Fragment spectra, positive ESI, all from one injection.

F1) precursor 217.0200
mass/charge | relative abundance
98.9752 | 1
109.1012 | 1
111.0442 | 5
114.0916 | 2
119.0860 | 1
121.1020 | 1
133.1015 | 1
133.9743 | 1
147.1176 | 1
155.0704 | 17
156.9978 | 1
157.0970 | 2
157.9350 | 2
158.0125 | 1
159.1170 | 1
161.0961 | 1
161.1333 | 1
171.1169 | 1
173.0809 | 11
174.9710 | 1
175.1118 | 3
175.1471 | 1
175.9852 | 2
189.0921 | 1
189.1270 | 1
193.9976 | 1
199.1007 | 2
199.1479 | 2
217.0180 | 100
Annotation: No formula scored well. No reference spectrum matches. RT = 4926 s

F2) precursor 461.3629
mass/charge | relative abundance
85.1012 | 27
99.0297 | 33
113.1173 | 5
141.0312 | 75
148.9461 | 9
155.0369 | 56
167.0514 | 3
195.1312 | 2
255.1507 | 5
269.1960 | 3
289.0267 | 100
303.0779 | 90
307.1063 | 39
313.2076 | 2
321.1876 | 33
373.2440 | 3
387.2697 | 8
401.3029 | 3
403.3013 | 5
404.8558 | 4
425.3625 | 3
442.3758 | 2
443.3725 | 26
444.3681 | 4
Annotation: The ion is C29H49O4+. This scan alone may not settle the call. Much of the strong signal is not assigned to this ion. RT = 4937 s

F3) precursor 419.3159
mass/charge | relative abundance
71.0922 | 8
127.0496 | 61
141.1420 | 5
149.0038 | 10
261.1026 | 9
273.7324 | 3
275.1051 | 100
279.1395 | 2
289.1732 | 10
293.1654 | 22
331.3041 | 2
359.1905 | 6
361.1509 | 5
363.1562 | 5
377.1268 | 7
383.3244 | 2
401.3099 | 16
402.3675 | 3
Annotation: The ion is C26H43O4+. This scan alone may not settle the call. Much of the strong signal is not assigned to this ion. RT = 4938 s

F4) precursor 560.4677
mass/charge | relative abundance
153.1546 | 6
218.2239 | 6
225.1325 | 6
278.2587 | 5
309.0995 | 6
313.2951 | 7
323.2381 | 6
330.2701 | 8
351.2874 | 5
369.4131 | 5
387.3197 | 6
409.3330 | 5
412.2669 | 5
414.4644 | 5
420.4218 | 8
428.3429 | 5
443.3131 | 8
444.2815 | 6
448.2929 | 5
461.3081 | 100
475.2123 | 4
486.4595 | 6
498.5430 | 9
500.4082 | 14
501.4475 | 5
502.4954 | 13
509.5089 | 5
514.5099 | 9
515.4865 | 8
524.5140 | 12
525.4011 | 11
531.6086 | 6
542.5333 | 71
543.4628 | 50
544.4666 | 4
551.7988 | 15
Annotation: Tentative composition C35H62NO4+. This scan alone may not settle the call. RT = 4939 s

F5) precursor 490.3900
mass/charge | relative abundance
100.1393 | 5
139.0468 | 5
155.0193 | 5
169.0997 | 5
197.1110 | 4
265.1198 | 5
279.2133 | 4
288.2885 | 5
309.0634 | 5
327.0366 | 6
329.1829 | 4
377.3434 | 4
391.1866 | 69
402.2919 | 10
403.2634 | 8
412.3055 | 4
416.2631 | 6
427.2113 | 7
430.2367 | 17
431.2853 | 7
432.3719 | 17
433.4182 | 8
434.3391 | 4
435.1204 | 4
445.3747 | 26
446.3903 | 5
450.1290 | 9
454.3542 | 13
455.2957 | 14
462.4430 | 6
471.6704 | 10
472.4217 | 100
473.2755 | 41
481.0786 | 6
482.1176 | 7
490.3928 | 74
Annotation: Tentative composition C30H52NO4+. This scan alone may not settle the call. Much of the strong signal is not assigned to this ion. RT = 4948 s

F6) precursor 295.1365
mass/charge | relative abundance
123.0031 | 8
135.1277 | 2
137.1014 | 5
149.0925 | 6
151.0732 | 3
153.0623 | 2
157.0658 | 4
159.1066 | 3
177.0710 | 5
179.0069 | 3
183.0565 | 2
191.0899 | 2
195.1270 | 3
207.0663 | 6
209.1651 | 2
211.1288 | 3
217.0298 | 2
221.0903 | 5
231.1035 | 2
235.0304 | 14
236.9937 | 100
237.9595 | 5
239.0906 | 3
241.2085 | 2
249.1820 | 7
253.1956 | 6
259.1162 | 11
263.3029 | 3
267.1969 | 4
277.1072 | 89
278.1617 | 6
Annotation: Neutral losses: 2 H2O to 259.1162. Small ions: 149.0925 C5H13N2O3+. No formula scored well. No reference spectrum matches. RT = 4962 s

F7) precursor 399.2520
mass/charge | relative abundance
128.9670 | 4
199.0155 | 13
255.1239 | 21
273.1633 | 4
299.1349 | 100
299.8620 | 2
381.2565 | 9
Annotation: The ion is C18H40O7P+. This scan alone may not settle the call. Much of the strong signal is not assigned to this ion. RT = 4968 s

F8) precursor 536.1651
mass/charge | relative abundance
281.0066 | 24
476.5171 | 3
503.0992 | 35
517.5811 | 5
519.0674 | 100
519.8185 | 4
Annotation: Reads as siloxane background ion. This scan alone may not settle the call. RT = 4974 s

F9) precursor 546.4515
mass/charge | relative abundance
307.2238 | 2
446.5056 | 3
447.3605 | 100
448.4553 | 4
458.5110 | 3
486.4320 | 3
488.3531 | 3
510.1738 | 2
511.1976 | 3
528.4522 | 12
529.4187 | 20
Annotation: Tentative composition C34H60NO4+. This scan alone may not settle the call. RT = 4978 s

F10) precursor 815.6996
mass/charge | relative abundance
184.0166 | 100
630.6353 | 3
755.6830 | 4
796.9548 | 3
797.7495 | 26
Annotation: Probably SM 42:1;O2, C47H96N2O6P, as [M]+. RT = 4980 s.
Peaks: 184.0166 C7H7NO3P+ | 755.6830 C45H92N2O4P+ (loss of C2H4O2)

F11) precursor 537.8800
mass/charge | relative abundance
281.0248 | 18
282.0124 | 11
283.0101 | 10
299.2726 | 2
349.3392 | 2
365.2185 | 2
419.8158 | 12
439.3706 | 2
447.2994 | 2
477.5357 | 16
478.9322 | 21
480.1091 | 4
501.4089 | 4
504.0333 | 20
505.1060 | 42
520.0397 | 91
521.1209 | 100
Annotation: Reads as inorganic or metal-containing ion. This scan alone may not settle the call. RT = 4987 s

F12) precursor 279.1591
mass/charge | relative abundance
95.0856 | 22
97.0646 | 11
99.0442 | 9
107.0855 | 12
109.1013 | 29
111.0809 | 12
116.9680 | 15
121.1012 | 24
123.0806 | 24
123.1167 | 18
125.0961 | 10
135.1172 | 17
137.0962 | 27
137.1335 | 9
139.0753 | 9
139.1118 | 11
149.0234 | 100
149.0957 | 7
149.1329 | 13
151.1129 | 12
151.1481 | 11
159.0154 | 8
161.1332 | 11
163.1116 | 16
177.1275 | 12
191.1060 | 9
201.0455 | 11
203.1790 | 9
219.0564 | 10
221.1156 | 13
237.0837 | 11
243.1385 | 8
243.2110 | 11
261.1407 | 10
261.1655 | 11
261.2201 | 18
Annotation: Likely formula C16H22O4 ([M+H]+, ion C16H23O4+). RT = 4988 s.
Peaks: 95.0856 C7H11+ (loss of C9H12O4) | 97.0646 C6H9O+ (loss of C10H14O3) | 99.0442 C5H7O2+ (loss of C11H16O2) | 107.0855 C8H11+ (loss of C8H12O4) | 109.1013 C8H13+ (loss of C8H10O4) | 111.0809 C7H11O+ (loss of C9H12O3) | 121.1012 C9H13+ (loss of C7H10O4) | 123.0806 C8H11O+ (loss of C8H12O3) | 123.1167 C9H15+ (loss of C7H8O4) | 125.0961 C8H13O+ (loss of C8H10O3) | 135.1172 C10H15+ (loss of C6H8O4) | 137.0962 C9H13O+ (loss of C7H10O3) | 137.1335 C10H17+ (loss of C6H6O4) | 139.0753 C8H11O2+ (loss of C8H12O2) | 139.1118 C9H15O+ (loss of C7H8O3) | 149.0234 C8H5O3+ (loss of C8H18O) | 149.0957 C10H13O+ (loss of C6H10O3) | 149.1329 C11H17+ (loss of C5H6O4) | 151.1129 C10H15O+ (loss of C6H8O3) | 151.1481 C11H19+ (loss of C5H4O4) | 161.1332 C12H17+ (loss of C4H6O4) | 163.1116 C11H15O+ (loss of C5H8O3) | 177.1275 C12H17O+ (loss of C4H6O3) | 191.1060 C12H15O2+ (loss of C4H8O2) | 243.1385 C16H19O2+ (loss of 2 H2O)
Ranked candidates for C16H22O4 [M+H]+: Dibutyl phthalate, CCCCOC(=O)c1ccccc1C(=O)OCCCC (0.12) | none of these (0.88)

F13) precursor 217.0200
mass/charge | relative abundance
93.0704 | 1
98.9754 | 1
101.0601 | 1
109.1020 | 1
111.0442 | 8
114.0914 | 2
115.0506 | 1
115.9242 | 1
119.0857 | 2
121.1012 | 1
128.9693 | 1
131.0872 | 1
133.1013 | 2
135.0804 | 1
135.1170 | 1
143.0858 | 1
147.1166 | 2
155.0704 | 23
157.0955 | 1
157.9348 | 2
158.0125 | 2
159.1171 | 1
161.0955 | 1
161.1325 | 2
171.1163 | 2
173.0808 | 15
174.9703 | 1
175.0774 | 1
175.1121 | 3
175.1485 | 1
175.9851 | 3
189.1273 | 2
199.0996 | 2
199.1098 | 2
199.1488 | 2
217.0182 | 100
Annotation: No formula scored well. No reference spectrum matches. RT = 4989 s

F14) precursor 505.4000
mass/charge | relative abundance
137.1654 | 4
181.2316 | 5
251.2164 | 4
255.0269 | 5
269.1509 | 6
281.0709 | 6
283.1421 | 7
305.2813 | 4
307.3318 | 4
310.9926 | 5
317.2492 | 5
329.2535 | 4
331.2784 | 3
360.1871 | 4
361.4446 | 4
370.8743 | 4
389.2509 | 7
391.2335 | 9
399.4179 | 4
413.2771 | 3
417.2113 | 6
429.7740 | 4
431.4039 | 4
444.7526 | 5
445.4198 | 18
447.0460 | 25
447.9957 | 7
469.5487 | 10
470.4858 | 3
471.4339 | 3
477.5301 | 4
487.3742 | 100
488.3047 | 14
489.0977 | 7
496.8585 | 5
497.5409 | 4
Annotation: Tentative composition C30H53N2O4+. This scan alone may not settle the call. Much of the strong signal is not assigned to this ion. RT = 4993 s

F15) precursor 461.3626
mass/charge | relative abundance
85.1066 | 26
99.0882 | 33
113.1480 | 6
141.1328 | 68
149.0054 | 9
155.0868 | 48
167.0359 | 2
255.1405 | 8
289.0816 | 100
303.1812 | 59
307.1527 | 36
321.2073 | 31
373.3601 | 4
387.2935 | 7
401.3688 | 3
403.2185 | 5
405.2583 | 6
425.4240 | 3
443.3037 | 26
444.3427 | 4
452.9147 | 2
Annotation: The ion is C29H49O4+. This scan alone may not settle the call. Much of the strong signal is not assigned to this ion. RT = 4999 s

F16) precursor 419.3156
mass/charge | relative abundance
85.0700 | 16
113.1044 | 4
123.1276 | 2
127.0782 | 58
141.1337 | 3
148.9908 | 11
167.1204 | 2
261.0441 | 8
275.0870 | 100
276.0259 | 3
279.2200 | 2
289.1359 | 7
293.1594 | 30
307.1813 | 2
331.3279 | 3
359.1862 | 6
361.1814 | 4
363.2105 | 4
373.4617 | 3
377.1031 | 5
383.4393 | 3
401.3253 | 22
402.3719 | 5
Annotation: The ion is C26H43O4+. This scan alone may not settle the call. Much of the strong signal is not assigned to this ion. RT = 5000 s

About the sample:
Species: Mus musculus
Acquired on: LTQ Orbitrap Velos
Time: 4 days
Material: lung
Method: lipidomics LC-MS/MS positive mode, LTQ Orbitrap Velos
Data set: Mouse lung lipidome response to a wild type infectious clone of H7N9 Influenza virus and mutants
Tags: omics, lipidomics, H7N9
